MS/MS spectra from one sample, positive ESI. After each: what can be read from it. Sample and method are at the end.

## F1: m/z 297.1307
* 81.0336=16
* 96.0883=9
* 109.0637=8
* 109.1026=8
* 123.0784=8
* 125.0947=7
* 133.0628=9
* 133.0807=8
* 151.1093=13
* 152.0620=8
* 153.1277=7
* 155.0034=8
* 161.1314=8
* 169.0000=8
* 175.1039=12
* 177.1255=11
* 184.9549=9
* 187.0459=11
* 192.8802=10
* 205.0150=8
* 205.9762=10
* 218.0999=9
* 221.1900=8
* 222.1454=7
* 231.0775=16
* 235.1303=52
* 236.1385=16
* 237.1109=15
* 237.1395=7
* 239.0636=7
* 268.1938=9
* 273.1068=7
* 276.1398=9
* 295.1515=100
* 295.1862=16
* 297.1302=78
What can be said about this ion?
Tentative composition C13H22NaO6+. tR 3.0 min.

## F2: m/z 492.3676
* 89.0606=3
* 128.0708=10 C6H10NO2+
* 147.1180=3
* 474.3579=100 C29H48NO4+
* 475.3590=21
* 489.2674=3
* 492.3647=12 C29H50NO5+ precursor
What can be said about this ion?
Ion C29H50NO5+, likely [M+H]+ of C29H49NO5; structure open. Estimated probability 0.89. tR 2.9 min.

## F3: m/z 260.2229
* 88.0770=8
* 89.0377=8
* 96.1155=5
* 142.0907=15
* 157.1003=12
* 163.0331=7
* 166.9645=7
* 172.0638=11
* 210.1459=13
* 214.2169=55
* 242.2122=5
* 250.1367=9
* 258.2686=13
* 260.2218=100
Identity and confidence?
Tentative composition C14H30NO3+. tR 3.0 min.

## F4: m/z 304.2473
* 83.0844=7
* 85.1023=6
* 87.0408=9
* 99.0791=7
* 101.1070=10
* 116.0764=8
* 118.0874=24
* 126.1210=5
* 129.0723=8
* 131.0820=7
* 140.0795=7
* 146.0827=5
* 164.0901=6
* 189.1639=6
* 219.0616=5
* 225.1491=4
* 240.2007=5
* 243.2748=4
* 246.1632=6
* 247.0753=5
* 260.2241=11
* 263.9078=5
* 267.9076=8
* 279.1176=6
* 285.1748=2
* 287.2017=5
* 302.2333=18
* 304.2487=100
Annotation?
Fragments with one fitting formula: 101.1070 C5H13N2+, 83.0844 C6H11+. Formula: undetermined. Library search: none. tR 3.0 min.

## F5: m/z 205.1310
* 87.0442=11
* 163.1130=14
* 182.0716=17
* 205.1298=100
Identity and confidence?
Composition C10H18N2NaO+; not identified further. A better scan would help confirm this. tR 2.9 min.

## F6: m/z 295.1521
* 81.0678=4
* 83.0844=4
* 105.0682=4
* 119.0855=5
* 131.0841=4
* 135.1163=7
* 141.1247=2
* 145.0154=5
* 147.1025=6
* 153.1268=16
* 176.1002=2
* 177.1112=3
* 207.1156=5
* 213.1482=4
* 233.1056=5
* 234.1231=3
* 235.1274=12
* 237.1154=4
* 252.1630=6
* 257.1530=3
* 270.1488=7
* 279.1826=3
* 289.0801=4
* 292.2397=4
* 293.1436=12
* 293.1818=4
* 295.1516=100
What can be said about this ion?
Tentative composition C14H24NaO5+. A better scan would help confirm this. tR 3.0 min.

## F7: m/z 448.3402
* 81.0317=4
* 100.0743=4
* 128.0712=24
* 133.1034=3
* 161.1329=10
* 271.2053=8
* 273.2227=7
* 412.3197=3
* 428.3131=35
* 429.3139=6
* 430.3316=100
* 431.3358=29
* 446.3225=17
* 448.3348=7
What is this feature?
Composition C27H46NO4+; not identified further. tR 3.0 min.

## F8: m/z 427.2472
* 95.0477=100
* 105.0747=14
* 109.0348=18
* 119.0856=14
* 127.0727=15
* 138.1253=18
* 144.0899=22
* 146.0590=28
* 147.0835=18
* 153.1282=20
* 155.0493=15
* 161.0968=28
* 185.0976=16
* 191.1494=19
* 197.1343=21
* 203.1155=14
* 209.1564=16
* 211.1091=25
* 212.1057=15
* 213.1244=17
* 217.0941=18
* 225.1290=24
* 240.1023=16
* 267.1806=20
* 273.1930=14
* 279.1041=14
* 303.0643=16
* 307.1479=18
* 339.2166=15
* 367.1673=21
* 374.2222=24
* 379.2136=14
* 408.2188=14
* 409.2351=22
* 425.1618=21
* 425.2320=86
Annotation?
Precursor loses H2O to 409.2351. Fragments with one fitting formula: 119.0856 C9H11+. Formula: undetermined. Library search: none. tR 3.1 min.

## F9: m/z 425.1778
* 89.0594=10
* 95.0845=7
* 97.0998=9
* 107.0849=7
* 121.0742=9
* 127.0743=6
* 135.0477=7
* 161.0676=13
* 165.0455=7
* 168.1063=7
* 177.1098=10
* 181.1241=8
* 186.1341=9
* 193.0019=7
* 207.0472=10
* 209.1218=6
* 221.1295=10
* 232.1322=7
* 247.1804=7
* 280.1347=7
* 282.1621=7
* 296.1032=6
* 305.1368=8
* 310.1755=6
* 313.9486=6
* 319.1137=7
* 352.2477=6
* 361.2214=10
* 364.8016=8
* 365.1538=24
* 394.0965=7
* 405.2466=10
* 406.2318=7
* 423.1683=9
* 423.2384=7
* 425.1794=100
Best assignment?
Fragments with one fitting formula: 107.0849 C8H11+, 95.0845 C7H11+, 89.0594 C4H9O2+. Possible markers: 89.0594 (polyethylene glycol unit). Formula: undetermined. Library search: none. tR 2.9 min.

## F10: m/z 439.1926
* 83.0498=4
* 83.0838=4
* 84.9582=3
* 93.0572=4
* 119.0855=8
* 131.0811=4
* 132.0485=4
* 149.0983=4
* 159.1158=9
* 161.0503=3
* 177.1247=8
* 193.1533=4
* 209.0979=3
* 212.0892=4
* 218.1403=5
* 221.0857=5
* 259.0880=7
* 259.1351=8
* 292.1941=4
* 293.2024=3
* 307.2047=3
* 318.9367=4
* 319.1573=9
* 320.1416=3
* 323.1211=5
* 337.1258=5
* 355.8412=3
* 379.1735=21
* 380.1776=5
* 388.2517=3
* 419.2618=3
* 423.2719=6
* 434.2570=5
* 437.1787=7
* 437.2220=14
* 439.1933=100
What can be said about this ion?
Tentative composition C20H32NaO9+. A better scan would help confirm this. tR 3.1 min.

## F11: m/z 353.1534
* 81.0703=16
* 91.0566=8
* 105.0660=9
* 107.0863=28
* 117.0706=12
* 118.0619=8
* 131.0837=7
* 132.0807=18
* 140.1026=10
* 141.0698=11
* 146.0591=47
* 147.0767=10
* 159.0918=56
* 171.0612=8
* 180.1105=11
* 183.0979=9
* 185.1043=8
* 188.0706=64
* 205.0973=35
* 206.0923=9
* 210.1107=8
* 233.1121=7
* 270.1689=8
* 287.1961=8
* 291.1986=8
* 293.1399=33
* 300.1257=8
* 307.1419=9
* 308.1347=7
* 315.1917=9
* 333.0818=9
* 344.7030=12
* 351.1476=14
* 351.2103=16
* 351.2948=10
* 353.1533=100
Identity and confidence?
Fragments with one fitting formula: 141.0698 C11H9+, 132.0807 C9H10N+, 81.0703 C6H9+. Formula: undetermined. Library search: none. tR 3.0 min.

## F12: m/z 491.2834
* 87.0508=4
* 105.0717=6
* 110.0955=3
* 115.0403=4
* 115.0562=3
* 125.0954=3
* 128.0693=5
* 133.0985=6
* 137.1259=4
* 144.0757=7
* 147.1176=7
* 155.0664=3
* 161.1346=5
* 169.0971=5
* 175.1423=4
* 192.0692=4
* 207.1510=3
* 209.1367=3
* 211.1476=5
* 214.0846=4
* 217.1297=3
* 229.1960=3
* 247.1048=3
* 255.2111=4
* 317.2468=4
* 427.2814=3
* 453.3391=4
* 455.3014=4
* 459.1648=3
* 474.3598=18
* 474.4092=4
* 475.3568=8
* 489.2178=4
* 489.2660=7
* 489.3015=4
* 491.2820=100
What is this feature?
Tentative composition C22H44NaO10+. Another ion of the same compound would help confirm this. tR 3.0 min.

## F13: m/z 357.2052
* 82.0707=12
* 91.0548=12 C7H7+
* 107.0856=19 C8H11+
* 119.0841=18
* 121.0646=100 C8H9O+
* 131.0833=15
* 133.1011=38 C10H13+
* 135.0801=31 C9H11O+
* 135.1196=15
* 145.1024=21
* 146.0771=15
* 147.0810=37 C10H11O+
* 147.1172=18 C11H15+
* 159.1184=34
* 161.0999=20
* 171.0775=13
* 177.1255=20
* 195.1066=14
* 199.1062=14
* 223.1110=12 C16H15O+
* 225.1314=14
* 240.1127=13 C16H16O2+•
* 241.1221=17 C16H17O2+
* 242.1089=12 C19H14+•
* 253.1563=24
* 265.1569=35 C19H21O+
* 267.1848=15
* 283.2057=13 C20H27O+
* 293.1879=51 C21H25O+
* 295.1523=29
* 311.1984=59 C21H27O2+
* 312.2046=17
* 339.1938=84 C22H27O3+
* 340.2147=19
* 355.1770=17
* 355.2629=19
Annotation?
Ion C22H29O4+, likely [M+H]+ of C22H28O4; structure open. Estimated probability 0.88. tR 3.0 min.
Structure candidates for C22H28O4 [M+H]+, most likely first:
  CC1CC2C3CCC4=CC(=O)C=CC4(C)C34OC4CC2(C)C1C(=O)CO: 31%
  CC1CC2C3CCC4=CC(=O)C=CC4(C)C3C=CC2(C)C1(O)C(=O)CO: 9%
  CC(=O)C1(OC=O)CCC2C3CCC4=CC(=O)C=CC4(C)C3CCC21C: 3%
  other: 57%

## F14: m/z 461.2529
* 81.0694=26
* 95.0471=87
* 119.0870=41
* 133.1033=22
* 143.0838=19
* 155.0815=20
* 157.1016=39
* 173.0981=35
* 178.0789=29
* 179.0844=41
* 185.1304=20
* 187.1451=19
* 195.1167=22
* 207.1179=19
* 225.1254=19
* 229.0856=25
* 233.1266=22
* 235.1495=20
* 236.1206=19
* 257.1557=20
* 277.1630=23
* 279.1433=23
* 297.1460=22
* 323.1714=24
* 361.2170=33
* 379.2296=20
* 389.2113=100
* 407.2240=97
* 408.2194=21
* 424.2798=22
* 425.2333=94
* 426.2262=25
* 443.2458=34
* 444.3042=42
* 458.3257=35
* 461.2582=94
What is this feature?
Fragments with one fitting formula: 157.1016 C12H13+, 81.0694 C6H9+. Formula: undetermined. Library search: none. tR 3.1 min.

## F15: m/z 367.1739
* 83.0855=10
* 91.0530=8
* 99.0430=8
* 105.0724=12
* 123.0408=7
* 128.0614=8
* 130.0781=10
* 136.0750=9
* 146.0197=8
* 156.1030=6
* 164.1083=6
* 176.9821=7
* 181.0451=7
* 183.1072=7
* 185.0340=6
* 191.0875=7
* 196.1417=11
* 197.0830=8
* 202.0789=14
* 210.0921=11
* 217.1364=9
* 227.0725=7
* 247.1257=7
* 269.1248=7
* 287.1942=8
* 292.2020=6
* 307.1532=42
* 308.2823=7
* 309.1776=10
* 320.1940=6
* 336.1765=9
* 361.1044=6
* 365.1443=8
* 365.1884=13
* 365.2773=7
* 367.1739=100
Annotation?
Tentative composition C17H28NaO7+. A better scan would help confirm this. tR 3.0 min.

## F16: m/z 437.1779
* 77.0382=7 C6H5+
* 94.0739=9
* 119.0863=11
* 122.0972=9
* 130.0682=15
* 132.0116=9
* 133.1021=16
* 138.0583=11
* 142.0761=10
* 149.1314=8 C11H17+
* 159.1143=11
* 163.0544=8 C13H7+
* 175.1118=18 C12H15O+
* 176.1131=11
* 183.1062=7
* 192.0984=7
* 195.1308=7
* 198.1266=7
* 219.1450=7
* 223.0308=9
* 235.1327=46 C14H19O3+
* 256.1686=7
* 295.1531=34 C16H23O5+
* 295.2339=8
* 298.1075=8
* 300.1808=10
* 317.1378=9 C18H21O5+
* 318.1431=9 C16H23NaO5+•
* 336.1526=8 C16H25NaO6+•
* 377.1556=74 C18H26NaO7+
* 379.1763=20
* 380.1800=9
* 389.2137=11
* 407.1324=7 C18H24NaO9+
* 435.2809=11
* 437.1769=100 C20H30NaO9+ precursor
Annotation?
Tentative composition C20H30NaO9+. A better scan would help confirm this. Estimated probability 0.80. tR 3.0 min.

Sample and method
Organism or sample type: Homo sapiens
MS platform: maXis
Method: maXis QTOF LC-MS
Title: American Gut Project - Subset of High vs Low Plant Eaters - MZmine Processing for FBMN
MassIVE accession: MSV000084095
